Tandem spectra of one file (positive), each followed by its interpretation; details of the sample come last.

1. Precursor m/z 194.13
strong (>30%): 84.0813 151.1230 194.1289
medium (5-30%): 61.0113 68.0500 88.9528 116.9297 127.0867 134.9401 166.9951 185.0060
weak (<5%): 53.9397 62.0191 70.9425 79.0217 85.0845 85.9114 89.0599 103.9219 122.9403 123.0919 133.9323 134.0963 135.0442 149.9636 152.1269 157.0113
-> By mass alone: 151.1230 C9H15N2+, 84.0813 C5H10N+, 68.0500 C4H6N+. Retention 0.9 min.

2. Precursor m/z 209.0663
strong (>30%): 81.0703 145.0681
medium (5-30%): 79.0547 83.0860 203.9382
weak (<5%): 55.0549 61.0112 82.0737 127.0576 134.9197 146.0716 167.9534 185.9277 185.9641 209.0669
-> No confident match or formula. Retention 1.0 min.

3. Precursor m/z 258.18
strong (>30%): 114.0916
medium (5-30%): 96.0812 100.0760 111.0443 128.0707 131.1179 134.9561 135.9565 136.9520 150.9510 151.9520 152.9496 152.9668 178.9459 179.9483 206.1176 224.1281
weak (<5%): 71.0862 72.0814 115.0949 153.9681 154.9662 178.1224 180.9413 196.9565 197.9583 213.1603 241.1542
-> By mass alone: 114.0916 C6H12NO+, 111.0443 C6H7O2+, 100.0760 C5H10NO+, 96.0812 C6H10N+. Retention 1.0 min.

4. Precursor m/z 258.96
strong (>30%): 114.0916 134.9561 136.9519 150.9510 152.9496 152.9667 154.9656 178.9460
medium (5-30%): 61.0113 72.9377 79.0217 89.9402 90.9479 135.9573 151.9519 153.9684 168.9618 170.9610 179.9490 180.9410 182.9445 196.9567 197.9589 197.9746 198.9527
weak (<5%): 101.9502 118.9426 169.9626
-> Likely inorganic or metal-containing ion. Retention 0.9 min.

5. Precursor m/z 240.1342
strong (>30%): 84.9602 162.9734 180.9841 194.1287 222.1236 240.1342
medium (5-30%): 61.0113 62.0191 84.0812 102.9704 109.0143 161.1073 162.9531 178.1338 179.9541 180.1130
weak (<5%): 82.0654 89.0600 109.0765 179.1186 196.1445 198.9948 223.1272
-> By mass alone: 161.1073 C10H13N2+, 84.0812 C5H10N+. Retention 1.0 min.

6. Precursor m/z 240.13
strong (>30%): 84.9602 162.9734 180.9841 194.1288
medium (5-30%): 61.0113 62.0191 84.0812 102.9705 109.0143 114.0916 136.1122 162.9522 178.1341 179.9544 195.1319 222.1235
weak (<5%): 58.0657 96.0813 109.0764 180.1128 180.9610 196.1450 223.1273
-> Not annotated. Retention 1.0 min.

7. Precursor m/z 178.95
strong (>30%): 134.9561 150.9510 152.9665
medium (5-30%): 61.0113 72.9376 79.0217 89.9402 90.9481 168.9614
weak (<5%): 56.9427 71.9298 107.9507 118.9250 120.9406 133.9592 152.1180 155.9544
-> Likely inorganic or metal-containing ion. Retention 1.0 min.

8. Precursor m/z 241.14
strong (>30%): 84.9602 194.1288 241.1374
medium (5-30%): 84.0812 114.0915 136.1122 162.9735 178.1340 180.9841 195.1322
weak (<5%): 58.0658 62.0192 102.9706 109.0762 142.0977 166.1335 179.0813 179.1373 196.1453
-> Unknown. Retention 1.0 min.

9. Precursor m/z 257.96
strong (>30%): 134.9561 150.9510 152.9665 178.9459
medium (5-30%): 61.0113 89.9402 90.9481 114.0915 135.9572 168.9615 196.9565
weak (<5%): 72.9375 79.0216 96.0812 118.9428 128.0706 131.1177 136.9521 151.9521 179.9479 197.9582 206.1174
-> Likely inorganic or metal-containing ion. Retention 0.9 min.

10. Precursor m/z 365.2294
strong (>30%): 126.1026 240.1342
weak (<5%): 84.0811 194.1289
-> By mass alone: 126.1026 C6H12N3+. Retention 1.0 min.

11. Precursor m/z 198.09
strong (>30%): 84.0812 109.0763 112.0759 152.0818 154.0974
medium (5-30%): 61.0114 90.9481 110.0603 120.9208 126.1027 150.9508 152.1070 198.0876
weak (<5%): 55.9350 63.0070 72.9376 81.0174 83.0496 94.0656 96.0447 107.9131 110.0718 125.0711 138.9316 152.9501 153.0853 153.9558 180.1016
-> By mass alone: 110.0603 C6H8NO+, 84.0812 C5H10N+. Retention 0.9 min.

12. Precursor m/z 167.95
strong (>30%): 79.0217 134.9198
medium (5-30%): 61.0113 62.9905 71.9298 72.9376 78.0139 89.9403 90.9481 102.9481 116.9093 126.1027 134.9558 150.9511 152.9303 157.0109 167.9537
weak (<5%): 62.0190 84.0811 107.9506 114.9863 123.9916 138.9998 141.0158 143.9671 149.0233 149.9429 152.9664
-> Likely inorganic or metal-containing ion. Retention 1.0 min.

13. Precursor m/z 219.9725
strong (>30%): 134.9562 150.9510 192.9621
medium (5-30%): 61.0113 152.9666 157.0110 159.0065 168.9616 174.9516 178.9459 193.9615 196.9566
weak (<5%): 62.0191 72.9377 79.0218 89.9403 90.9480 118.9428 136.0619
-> Likely inorganic or metal-containing ion. Retention 0.9 min.

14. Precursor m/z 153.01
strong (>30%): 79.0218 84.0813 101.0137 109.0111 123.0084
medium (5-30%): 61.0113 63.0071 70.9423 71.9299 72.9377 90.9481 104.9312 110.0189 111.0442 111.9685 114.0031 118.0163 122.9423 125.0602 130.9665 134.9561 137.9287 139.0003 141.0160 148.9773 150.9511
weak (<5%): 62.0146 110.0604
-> Unassigned. Retention 0.9 min.

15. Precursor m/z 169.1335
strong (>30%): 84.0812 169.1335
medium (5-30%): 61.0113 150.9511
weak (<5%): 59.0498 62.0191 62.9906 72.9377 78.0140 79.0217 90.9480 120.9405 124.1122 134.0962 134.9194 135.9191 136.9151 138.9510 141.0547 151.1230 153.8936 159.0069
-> By mass alone: 151.1230 C9H15N2+, 84.0812 C5H10N+. Retention 0.9 min.

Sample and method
Species: Euphorbiaceae
Mass spectrometer: Q-Exactive Plus
Preparation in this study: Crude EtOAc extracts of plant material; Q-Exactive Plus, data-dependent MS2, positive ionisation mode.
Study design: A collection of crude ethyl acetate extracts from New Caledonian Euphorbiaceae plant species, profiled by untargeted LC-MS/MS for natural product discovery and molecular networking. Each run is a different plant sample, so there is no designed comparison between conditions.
Run details: material: plant crude extract; method: Q-Exactive Plus, ddMS2, positive mode; extract: ethyl acetate; setting: New Caledonia
Study: New Caledonian Euphorbiaceae part1
Keywords: euphorbiaceae, new-caledonia
